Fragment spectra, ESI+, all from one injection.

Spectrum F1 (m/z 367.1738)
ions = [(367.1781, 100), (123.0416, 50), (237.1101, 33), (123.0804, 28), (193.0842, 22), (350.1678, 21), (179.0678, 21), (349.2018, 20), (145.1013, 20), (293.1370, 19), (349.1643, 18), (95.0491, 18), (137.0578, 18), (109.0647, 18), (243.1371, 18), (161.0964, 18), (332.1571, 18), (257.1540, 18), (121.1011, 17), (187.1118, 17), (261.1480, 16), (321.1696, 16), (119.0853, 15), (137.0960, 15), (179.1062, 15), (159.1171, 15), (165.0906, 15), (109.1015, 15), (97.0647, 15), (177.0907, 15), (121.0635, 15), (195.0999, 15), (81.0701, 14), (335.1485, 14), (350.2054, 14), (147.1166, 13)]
Losses from the precursor: H2O to 349.1643, CH4O to 335.1485. By mass alone: 159.1171 C12H15+, 147.1166 C11H15+, 145.1013 C11H13+, 137.0960 C9H13O+, 121.1011 C9H13+, 119.0853 C9H11+, 109.1015 C8H13+, 109.0647 C7H9O+, 97.0647 C6H9O+, 95.0491 C6H7O+, 81.0701 C6H9+. Tentative formulas, best first: C17H28NaO7+, score 0.09. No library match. Observed at 469 s.

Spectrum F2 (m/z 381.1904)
ions = [(381.1928, 100, "precursor"), (192.1142, 29, "C12H16O2+•"), (363.1786, 26), (123.0418, 26), (195.0997, 23), (193.0842, 23), (364.1829, 23), (346.1731, 22), (209.0785, 20), (107.0855, 19, "C8H11+"), (303.1589, 19, "C18H23O4+ (C2H6O3 lost)"), (121.1012, 19, "C9H13+"), (177.0901, 18, "C11H13O2+"), (119.0853, 18, "C9H11+"), (123.0804, 18), (317.1743, 17, "C19H25O4+ (CH2O2 + H2O lost)"), (149.0965, 17, "C10H13O+"), (257.1534, 16, "C17H21O2+ (C3H8O5 lost)"), (197.1329, 16, "C15H17+ (C5H12O7 lost)"), (133.1013, 16, "C10H13+"), (109.0648, 16, "C7H9O+"), (285.1481, 15, "C18H21O3+ (C2H8O4 lost)"), (97.0648, 15, "C6H9O+"), (137.0592, 15, "C8H9O2+"), (243.1383, 14, "C16H19O2+ (C4H10O5 lost)"), (345.1677, 14), (95.0854, 14, "C7H11+"), (321.1686, 14, "C18H25O5+ (C2H4O2 lost)"), (237.1106, 14), (229.1229, 14, "C15H17O2+ (C5H12O5 lost)"), (349.1645, 14, "C19H25O6+ (CH4O lost)"), (145.1010, 13, "C11H13+"), (159.1165, 13, "C12H15+"), (135.0802, 13, "C9H11O+"), (114.0915, 13), (215.1067, 12, "C14H15O2+ (C6H14O5 lost)")]
Ion formula probably C20H29O7+. Observed at 468 s.

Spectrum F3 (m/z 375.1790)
ions = [(375.1782, 100, "precursor"), (247.1306, 12), (357.1686, 12, "C21H25O5+ (H2O lost)"), (329.1741, 7, "C20H25O4+ (CH2O2 lost)"), (315.1597, 6, "C19H23O4+ (C2H4O2 lost)"), (109.0651, 6, "C7H9O+"), (311.1642, 5, "C20H23O3+ (CH2O2 + H2O lost)"), (357.2060, 5), (157.1011, 5, "C12H13+"), (199.1118, 5, "C14H15O+ (C7H12O5 lost)"), (269.1543, 5, "C18H21O2+ (C3H6O4 lost)"), (343.1544, 5, "C20H23O5+ (CH4O lost)"), (93.0700, 5, "C7H9+"), (81.0702, 5, "C6H9+"), (95.0857, 5, "C7H11+"), (223.1481, 5, "C17H19+ (C4H8O6 lost)"), (97.0651, 4, "C6H9O+"), (109.1015, 4, "C8H13+"), (297.1490, 4, "C19H21O3+ (C2H6O3 lost)"), (343.1160, 4), (171.1170, 4, "C13H15+"), (107.0858, 4, "C8H11+"), (135.0802, 4, "C9H11O+"), (125.0596, 4, "C7H9O2+"), (99.0438, 4, "C5H7O2+"), (105.0701, 4, "C8H9+"), (149.0962, 4, "C10H13O+"), (173.0957, 4, "C12H13O+"), (131.0856, 4, "C10H11+"), (195.1152, 4), (147.1170, 4, "C11H15+"), (123.0800, 4), (113.0595, 4, "C6H9O2+"), (227.1422, 3, "C16H19O+ (C5H8O5 lost)"), (145.1012, 3, "C11H13+"), (273.1474, 3)]
Composition C21H27O6+; not identified further. A better scan would help confirm this. Observed at 465 s.

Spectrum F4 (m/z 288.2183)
ions = [(288.2186, 100, "precursor"), (211.1329, 42, "C12H19O3+ (C3H11NO lost)"), (153.0911, 11, "C9H13O2+ (C6H17NO2 lost)"), (149.1324, 8, "C11H17+ (C4H13NO4 lost)"), (109.1013, 8, "C8H13+ (C7H17NO4 lost)"), (244.1813, 7), (111.0804, 7, "C7H11O+ (C8H19NO3 lost)"), (179.1066, 7), (83.0857, 7, "C6H11+"), (113.0598, 7, "C6H9O2+ (C9H21NO2 lost)"), (169.1227, 6, "C10H17O2+ (C5H13NO2 lost)"), (97.0648, 6, "C6H9O+ (C9H21NO3 lost)"), (99.0439, 6, "C5H7O2+ (C10H23NO2 lost)"), (253.1799, 6, "C15H25O3+ (H2O + NH3 lost)"), (176.1311, 6), (193.1221, 6, "C12H17O2+ (C3H13NO2 lost)"), (239.1274, 5), (107.0857, 5, "C8H11+ (C7H19NO4 lost)"), (123.0803, 5), (119.0854, 5, "C9H11+ (C6H19NO4 lost)"), (207.1748, 4, "C14H23O+ (CH7NO3 lost)"), (189.1637, 4, "C14H21+ (CH9NO4 lost)"), (133.1009, 4, "C10H13+ (C5H17NO4 lost)"), (217.1580, 4, "C15H21O+ (H9NO3 lost)"), (221.1174, 4), (121.1010, 4, "C9H13+ (C6H17NO4 lost)"), (125.0962, 4, "C8H13O+ (C7H17NO3 lost)"), (135.0805, 4, "C9H11O+ (C6H19NO3 lost)"), (95.0855, 4, "C7H11+ (C8H19NO4 lost)"), (235.1696, 4, "C15H23O2+ (2 H2O + NH3 lost)"), (151.1114, 3, "C10H15O+ (C5H15NO3 lost)"), (101.0600, 3, "C5H9O2+ (C10H21NO2 lost)"), (253.1443, 3), (225.1848, 3, "C14H25O2+ (CH5NO2 lost)"), (115.0754, 3, "C6H11O2+ (C9H19NO2 lost)"), (217.1226, 3)]
Likely formula C15H26O4 ([M+NH4]+, ion C15H30NO4+). A better scan would help confirm this. Observed at 477 s.

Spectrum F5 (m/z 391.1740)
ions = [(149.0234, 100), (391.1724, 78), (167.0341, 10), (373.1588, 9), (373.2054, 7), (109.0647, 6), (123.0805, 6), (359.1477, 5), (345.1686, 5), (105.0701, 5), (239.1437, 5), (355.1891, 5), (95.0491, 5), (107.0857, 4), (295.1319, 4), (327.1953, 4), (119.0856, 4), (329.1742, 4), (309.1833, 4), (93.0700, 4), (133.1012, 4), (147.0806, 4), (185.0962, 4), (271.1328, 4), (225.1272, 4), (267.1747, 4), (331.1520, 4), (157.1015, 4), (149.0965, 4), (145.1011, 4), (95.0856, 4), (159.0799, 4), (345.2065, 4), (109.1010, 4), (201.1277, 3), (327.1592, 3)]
By mass alone: 109.0647 C7H9O+. Tentative formulas, best first: C21H27O7+, score 0.23. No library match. Observed at 455 s.

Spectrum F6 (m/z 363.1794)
ions = [(363.1783, 100, "precursor"), (345.1328, 35), (331.1171, 29), (345.1700, 24, "C20H25O5+ (H2O lost)"), (317.1751, 18, "C19H25O4+ (CH2O2 lost)"), (299.1643, 16, "C19H23O3+ (CH2O2 + H2O lost)"), (327.1595, 14, "C20H23O4+ (2 H2O lost)"), (267.1018, 12, "C17H15O3+ (C3H12O3 lost)"), (285.1163, 11), (187.1124, 11, "C13H15O+ (C7H12O5 lost)"), (257.1537, 10, "C17H21O2+ (C3H6O4 lost)"), (271.1689, 10, "C18H23O2+ (C2H4O4 lost)"), (145.1010, 10, "C11H13+"), (331.1534, 10, "C19H23O5+ (CH4O lost)"), (285.1480, 10, "C18H21O3+ (C2H6O3 lost)"), (93.0699, 10, "C7H9+"), (197.1326, 10, "C15H17+ (C5H10O6 lost)"), (313.1067, 10), (215.1067, 10, "C14H15O2+ (C6H12O4 lost)"), (239.1428, 10, "C17H19O+ (C3H8O5 lost)"), (137.0595, 10, "C8H9O2+"), (243.1377, 9, "C16H19O2+ (C4H8O4 lost)"), (303.1585, 9, "C18H23O4+ (C2H4O2 lost)"), (239.1069, 9), (299.1277, 9, "C18H19O4+ (C2H8O2 lost)"), (133.1011, 8, "C10H13+"), (171.1167, 8, "C13H15+ (C7H12O6 lost)"), (95.0854, 8, "C7H11+"), (257.1174, 8, "C16H17O3+ (C4H10O3 lost)"), (267.1372, 8, "C18H19O2+ (C2H8O4 lost)"), (197.0966, 8, "C14H13O+ (C6H14O5 lost)"), (243.1015, 8, "C15H15O3+ (C5H12O3 lost)"), (345.2054, 8), (169.1009, 8, "C13H13+ (C7H14O6 lost)"), (173.1321, 8, "C13H17+ (C7H10O6 lost)"), (95.0491, 7, "C6H7O+")]
Ion formula probably C20H27O6+. Observed at 469 s.

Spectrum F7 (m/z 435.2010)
ions = [(435.2034, 100, "precursor"), (417.1911, 14, "C23H29O7+ (H2O lost)"), (403.1737, 10), (105.0701, 9, "C8H9+"), (107.0855, 9, "C8H11+"), (95.0855, 8, "C7H11+"), (123.0803, 8), (145.1007, 8, "C11H13+"), (187.1118, 8, "C13H15O+"), (133.1011, 7, "C10H13+"), (339.1573, 7), (119.0855, 7, "C9H11+"), (311.1652, 7, "C20H23O3+ (C3H8O5 lost)"), (149.0959, 7, "C10H13O+"), (189.0915, 7, "C12H13O2+"), (99.0440, 7, "C5H7O2+"), (147.0804, 7, "C10H11O+"), (151.0749, 7, "C9H11O2+"), (109.1013, 6, "C8H13+"), (161.0964, 6, "C11H13O+"), (173.0962, 6, "C12H13O+"), (325.1796, 6, "C21H25O3+ (C2H6O5 lost)"), (83.0492, 6, "C5H7O+"), (97.0648, 6, "C6H9O+"), (81.0702, 6, "C6H9+"), (243.1373, 6, "C16H19O2+ (C7H12O6 lost)"), (157.1006, 6, "C12H13+"), (399.1784, 6), (171.1164, 6, "C13H15+"), (191.1064, 6, "C12H15O2+"), (93.0701, 6, "C7H9+"), (205.1219, 6, "C13H17O2+"), (121.1012, 6, "C9H13+"), (163.0754, 5, "C10H11O2+"), (353.2120, 5), (135.0799, 5, "C9H11O+")]
Ion formula probably C23H31O8+. Observed at 454 s.

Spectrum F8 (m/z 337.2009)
ions = [(337.2003, 100, "precursor"), (235.1330, 78, "C14H19O3+ (C5H10O2 lost)"), (151.0753, 27, "C9H11O2+ (C10H18O3 lost)"), (97.0285, 25, "C5H5O2+"), (207.1380, 14, "C13H19O2+ (C6H10O3 lost)"), (305.1745, 9, "C18H25O4+ (CH4O lost)"), (189.1272, 9, "C13H17O+ (C6H12O4 lost)"), (217.1228, 6, "C14H17O2+ (C5H12O3 lost)"), (161.0958, 6, "C11H13O+ (C8H16O4 lost)"), (175.1119, 6, "C12H15O+ (C7H14O4 lost)"), (123.0804, 5), (319.1851, 5), (133.1013, 5, "C10H13+"), (319.1530, 5), (287.1635, 4, "C18H23O3+ (CH6O2 lost)"), (153.0907, 4, "C9H13O2+ (C10H16O3 lost)"), (171.1165, 4, "C13H15+ (C6H14O5 lost)"), (179.0703, 4, "C10H11O3+ (C9H18O2 lost)"), (129.0546, 4, "C6H9O3+"), (231.1376, 3, "C15H19O2+ (C4H10O3 lost)"), (145.1009, 3, "C11H13+ (C8H16O5 lost)"), (163.0743, 3), (109.0645, 3, "C7H9O+"), (99.0439, 3, "C5H7O2+"), (119.0853, 3, "C9H11+"), (173.1322, 3, "C13H17+ (C6H12O5 lost)"), (213.1270, 3), (273.1841, 3), (273.1483, 3), (291.1584, 3), (301.1792, 3), (107.0854, 3), (259.1327, 3), (259.1691, 3), (159.1166, 3), (203.1066, 3)]
Likely formula C19H28O5 ([M+H]+, ion C19H29O5+). Observed at 474 s.

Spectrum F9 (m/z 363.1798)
ions = [(363.1784, 100, "precursor"), (327.1576, 23), (345.1699, 20, "C20H25O5+ (H2O lost)"), (317.1741, 18, "C19H25O4+ (CH2O2 lost)"), (299.1645, 16, "C19H23O3+ (CH2O2 + H2O lost)"), (285.1487, 12, "C18H21O3+ (C2H6O3 lost)"), (271.1700, 12, "C18H23O2+ (C2H4O4 lost)"), (303.1585, 11, "C18H23O4+ (C2H4O2 lost)"), (157.1015, 10, "C12H13+"), (239.1423, 9, "C17H19O+ (C3H8O5 lost)"), (243.1383, 9, "C16H19O2+ (C4H8O4 lost)"), (257.1539, 9, "C17H21O2+ (C3H6O4 lost)"), (99.0440, 9, "C5H7O2+"), (95.0855, 9, "C7H11+"), (159.1173, 8, "C12H15+"), (133.1012, 8, "C10H13+"), (217.1226, 8, "C14H17O2+ (C6H10O4 lost)"), (97.0647, 8, "C6H9O+"), (171.1172, 8, "C13H15+ (C7H12O6 lost)"), (107.0855, 8, "C8H11+"), (313.1438, 8, "C19H21O4+ (CH6O2 lost)"), (281.1533, 8, "C19H21O2+ (CH6O4 lost)"), (161.0960, 8, "C11H13O+"), (253.1591, 8, "C18H21O+ (C2H6O5 lost)"), (95.0494, 7, "C6H7O+"), (105.0700, 7, "C8H9+"), (215.1067, 7, "C14H15O2+ (C6H12O4 lost)"), (331.1530, 7, "C19H23O5+ (CH4O lost)"), (267.1379, 7, "C18H19O2+ (C2H8O4 lost)"), (185.1323, 7, "C14H17+ (C6H10O6 lost)"), (93.0700, 7, "C7H9+"), (211.1124, 7, "C15H15O+ (C5H12O5 lost)"), (123.0805, 7), (147.0803, 7, "C10H11O+"), (109.0649, 7, "C7H9O+"), (121.1012, 7, "C9H13+")]
Likely formula C20H26O6 ([M+H]+, ion C20H27O6+). Observed at 463 s.

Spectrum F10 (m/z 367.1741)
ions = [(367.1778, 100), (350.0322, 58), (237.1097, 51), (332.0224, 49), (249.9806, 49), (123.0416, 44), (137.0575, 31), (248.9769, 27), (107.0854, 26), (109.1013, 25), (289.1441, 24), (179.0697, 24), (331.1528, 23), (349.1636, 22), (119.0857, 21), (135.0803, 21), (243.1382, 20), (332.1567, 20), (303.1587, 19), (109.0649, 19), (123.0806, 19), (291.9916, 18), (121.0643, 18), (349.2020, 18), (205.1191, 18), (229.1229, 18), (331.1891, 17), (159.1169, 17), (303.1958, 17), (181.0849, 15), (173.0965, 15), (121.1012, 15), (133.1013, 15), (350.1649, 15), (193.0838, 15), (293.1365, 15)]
Losses from the precursor: H2O to 349.1636, 2 H2O to 331.1528, CH2O2 + H2O to 303.1587. By mass alone: 159.1169 C12H15+, 135.0803 C9H11O+, 133.1013 C10H13+, 121.1012 C9H13+, 119.0857 C9H11+, 109.1013 C8H13+, 109.0649 C7H9O+, 107.0854 C8H11+. No confident formula. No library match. Observed at 460 s.

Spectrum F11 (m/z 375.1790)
ions = [(375.1782, 100, "precursor"), (357.1688, 11, "C21H25O5+ (H2O lost)"), (311.1644, 6, "C20H23O3+ (CH2O2 + H2O lost)"), (343.1539, 6, "C20H23O5+ (CH4O lost)"), (329.1749, 5, "C20H25O4+ (CH2O2 lost)"), (233.0926, 5), (97.0649, 5, "C6H9O+"), (357.2067, 5), (109.0648, 5, "C7H9O+"), (159.1170, 5, "C12H15+"), (269.1533, 4, "C18H21O2+ (C3H6O4 lost)"), (145.1007, 4, "C11H13+"), (119.0854, 4, "C9H11+"), (283.1683, 4, "C19H23O2+ (C2H4O4 lost)"), (107.0855, 4, "C8H11+"), (339.1954, 4), (95.0490, 4, "C6H7O+"), (177.0898, 4), (339.1579, 4), (251.1432, 4, "C18H19O+ (C3H8O5 lost)"), (171.1165, 3, "C13H15+"), (105.0698, 3, "C8H9+"), (315.1581, 3, "C19H23O4+ (C2H4O2 lost)"), (183.1170, 3, "C14H15+ (C7H12O6 lost)"), (248.1156, 3), (331.1525, 3), (95.0856, 3, "C7H11+"), (173.0964, 3, "C12H13O+"), (297.1479, 3, "C19H21O3+ (C2H6O3 lost)"), (99.0441, 3, "C5H7O2+"), (121.0653, 3, "C8H9O+"), (237.1275, 3, "C17H17O+ (C4H10O5 lost)"), (213.0912, 3, "C14H13O2+ (C7H14O4 lost)"), (227.1069, 3, "C15H15O2+ (C6H12O4 lost)"), (311.1991, 3), (199.1480, 3, "C15H19+ (C6H8O6 lost)")]
Ion formula probably C21H27O6+. A better scan would help confirm this. Observed at 451 s.

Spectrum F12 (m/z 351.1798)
ions = [(351.1786, 100, "precursor"), (293.1365, 31), (333.1696, 22, "C19H25O5+ (H2O lost)"), (287.1642, 16, "C18H23O3+ (CH2O2 + H2O lost)"), (145.1012, 16, "C11H13+"), (333.2065, 15), (291.1582, 15, "C17H23O4+ (C2H4O2 lost)"), (287.2000, 13), (315.1589, 13, "C19H23O4+ (2 H2O lost)"), (107.0855, 13, "C8H11+"), (305.1750, 13, "C18H25O4+ (CH2O2 lost)"), (273.1487, 12, "C17H21O3+ (C2H6O3 lost)"), (235.0947, 12), (123.0802, 12), (123.0418, 11), (315.1954, 11), (213.1273, 11, "C15H17O+ (C4H10O5 lost)"), (149.0963, 10, "C10H13O+"), (227.1432, 10, "C16H19O+ (C3H8O5 lost)"), (173.0960, 10, "C12H13O+ (C7H14O5 lost)"), (301.1431, 10, "C18H21O4+ (CH6O2 lost)"), (334.1719, 10), (245.1536, 10, "C16H21O2+ (C3H6O4 lost)"), (185.1325, 10, "C14H17+ (C5H10O6 lost)"), (255.1377, 10, "C17H19O2+ (C2H8O4 lost)"), (157.1011, 10, "C12H13+ (C7H14O6 lost)"), (233.1158, 10), (81.0701, 10, "C6H9+"), (171.1168, 9, "C13H15+ (C6H12O6 lost)"), (259.1695, 9, "C17H23O2+ (C2H4O4 lost)"), (119.0857, 9, "C9H11+"), (109.0650, 9, "C7H9O+"), (147.1168, 9, "C11H15+"), (161.0962, 9, "C11H13O+ (C8H14O5 lost)"), (159.1170, 9, "C12H15+ (C7H12O6 lost)"), (135.0802, 8, "C9H11O+")]
Likely formula C19H26O6 ([M+H]+, ion C19H27O6+). Observed at 466 s.

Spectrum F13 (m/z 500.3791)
ions = [(117.0910, 100, "C6H13O2+"), (175.1331, 46, "C9H19O3+"), (97.0648, 18, "C6H9O+"), (233.1748, 18, "C12H25O4+"), (115.0753, 14, "C6H11O2+"), (99.0442, 11, "C5H7O2+"), (139.0752, 10, "C8H11O2+"), (179.1066, 9, "C11H15O2+"), (95.0856, 9, "C7H11+"), (137.0957, 8, "C9H13O+"), (147.0807, 8, "C10H11O+"), (149.0958, 8, "C10H13O+"), (83.0494, 8, "C5H7O+"), (221.1172, 7, "C13H17O3+"), (447.3473, 7), (177.0912, 7, "C11H13O2+"), (109.0651, 7, "C7H9O+"), (123.0416, 7), (101.0962, 7, "C6H13O+"), (135.0808, 7, "C9H11O+"), (291.2158, 7), (131.0863, 6, "C10H11+"), (262.8000, 6), (147.1174, 6, "C11H15+"), (330.4094, 6), (113.0598, 6, "C6H9O2+"), (85.0652, 6, "C5H9O+"), (123.0806, 6), (135.1011, 6, "C6H15O3+"), (245.1544, 6, "C16H21O2+"), (193.1213, 5), (119.0859, 5, "C9H11+"), (175.0748, 5, "C11H11O2+"), (191.1055, 5), (181.0850, 5), (239.1281, 5, "C13H19O4+")]
[M+NH4]+ of C24H50O9; probably PPG (8), CC(O)COC(C)COC(C)COC(C)COC(C)COC(C)COC(C)COC(C)CO or a near isomer. Observed at 471 s.
Structure candidates for C24H50O9 [M+NH4]+, most likely first: PPG (8), CC(O)COC(C)COC(C)COC(C)COC(C)COC(C)COC(C)COC(C)CO, p=0.43 | none of these, p=0.57

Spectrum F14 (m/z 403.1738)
ions = [(403.1728, 100, "precursor"), (385.1597, 8), (385.2063, 7), (371.1482, 6), (359.1830, 5, "C19H28NaO5+ (CO2 lost)"), (123.0803, 5), (357.1659, 4), (339.1961, 4), (357.2064, 4), (151.0748, 4, "C9H11O2+"), (95.0856, 4, "C7H11+"), (119.0855, 3, "C9H11+"), (187.1116, 3, "C13H15O+"), (97.0649, 3, "C6H9O+"), (107.0856, 3, "C8H11+"), (341.1728, 3, "C19H26NaO4+ (CH2O3 lost)"), (367.1910, 3), (147.0804, 3, "C10H11O+"), (177.0910, 3, "C11H13O2+"), (343.1554, 3, "C20H23O5+ (H5NaO2 lost)"), (95.0493, 3, "C6H7O+"), (109.0650, 3, "C7H9O+"), (157.1009, 3, "C12H13+"), (325.1799, 3), (213.1275, 3, "C15H17O+ (C5H11NaO6 lost)"), (133.1010, 3, "C10H13+"), (85.0646, 3, "C5H9O+"), (123.0420, 3, "C5H8NaO2+"), (209.0965, 3, "C15H13O+ (C5H15NaO6 lost)"), (243.1376, 3, "C16H19O2+ (C4H9NaO5 lost)"), (255.1402, 3), (297.1829, 3, "C18H26NaO2+ (C2H2O5 lost)"), (121.0652, 3, "C8H9O+"), (91.0542, 3, "C7H7+"), (105.0699, 3, "C8H9+"), (189.0914, 3, "C12H13O2+")]
Ion formula probably C20H28NaO7+. A better scan would help confirm this. Observed at 449 s.

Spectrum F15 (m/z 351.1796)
ions = [(351.1785, 100, "precursor"), (333.1694, 38, "C19H25O5+ (H2O lost)"), (293.1368, 32), (287.1646, 25, "C18H23O3+ (CH2O2 + H2O lost)"), (315.1591, 25, "C19H23O4+ (2 H2O lost)"), (273.1487, 18, "C17H21O3+ (C2H6O3 lost)"), (291.1589, 16, "C17H23O4+ (C2H4O2 lost)"), (319.1532, 16, "C18H23O5+ (CH4O lost)"), (171.1168, 16, "C13H15+ (C6H12O6 lost)"), (227.1444, 15), (123.0804, 15), (259.1697, 15, "C17H23O2+ (C2H4O4 lost)"), (305.1734, 15), (107.0856, 15, "C8H11+"), (269.1539, 14, "C18H21O2+ (CH6O4 lost)"), (301.1432, 14, "C18H21O4+ (CH6O2 lost)"), (95.0854, 14, "C7H11+"), (231.1389, 14, "C15H19O2+ (C4H8O4 lost)"), (157.1014, 13, "C12H13+ (C7H14O6 lost)"), (245.1541, 13, "C16H21O2+ (C3H6O4 lost)"), (145.1013, 13, "C11H13+"), (255.1377, 12, "C17H19O2+ (C2H8O4 lost)"), (121.1014, 12, "C9H13+"), (185.1327, 12, "C14H17+ (C5H10O6 lost)"), (109.0650, 11, "C7H9O+"), (316.1617, 11), (213.1276, 11, "C15H17O+ (C4H10O5 lost)"), (217.1222, 11, "C14H17O2+ (C5H10O4 lost)"), (109.1013, 10, "C8H13+"), (245.1174, 10, "C15H17O3+ (C4H10O3 lost)"), (215.1069, 10, "C14H15O2+ (C5H12O4 lost)"), (205.1228, 10, "C13H17O2+ (C6H10O4 lost)"), (259.1328, 10, "C16H19O3+ (C3H8O3 lost)"), (233.1149, 10), (151.0752, 10, "C9H11O2+"), (333.2073, 10)]
Likely formula C19H26O6 ([M+H]+, ion C19H27O6+). Observed at 458 s.

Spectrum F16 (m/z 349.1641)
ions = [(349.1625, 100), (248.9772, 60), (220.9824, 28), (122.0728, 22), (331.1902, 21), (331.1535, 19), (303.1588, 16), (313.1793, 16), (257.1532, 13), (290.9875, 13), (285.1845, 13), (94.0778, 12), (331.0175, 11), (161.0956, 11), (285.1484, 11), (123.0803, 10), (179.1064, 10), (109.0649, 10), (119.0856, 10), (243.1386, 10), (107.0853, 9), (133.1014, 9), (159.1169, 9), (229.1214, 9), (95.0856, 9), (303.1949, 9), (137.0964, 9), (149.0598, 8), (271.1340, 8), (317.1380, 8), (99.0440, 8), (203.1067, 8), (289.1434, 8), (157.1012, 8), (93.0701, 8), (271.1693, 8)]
Losses from the precursor: H2O to 331.1535, CH4O to 317.1380, CH2O2 to 303.1588, CH2O2 + H2O to 285.1484. By mass alone: 159.1169 C12H15+, 157.1012 C12H13+, 137.0964 C9H13O+, 133.1014 C10H13+, 119.0856 C9H11+, 109.0649 C7H9O+, 107.0853 C8H11+, 99.0440 C5H7O2+, 95.0856 C7H11+, 93.0701 C7H9+. No confident formula. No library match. Observed at 460 s.

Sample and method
Source given for the study: environmental samples
Acquired on: Q Exactive
Run details: setting: dark incubation experiment; material: seawater dissolved organic matter extract; extract: PPL solid-phase extraction, methanol eluate
Title: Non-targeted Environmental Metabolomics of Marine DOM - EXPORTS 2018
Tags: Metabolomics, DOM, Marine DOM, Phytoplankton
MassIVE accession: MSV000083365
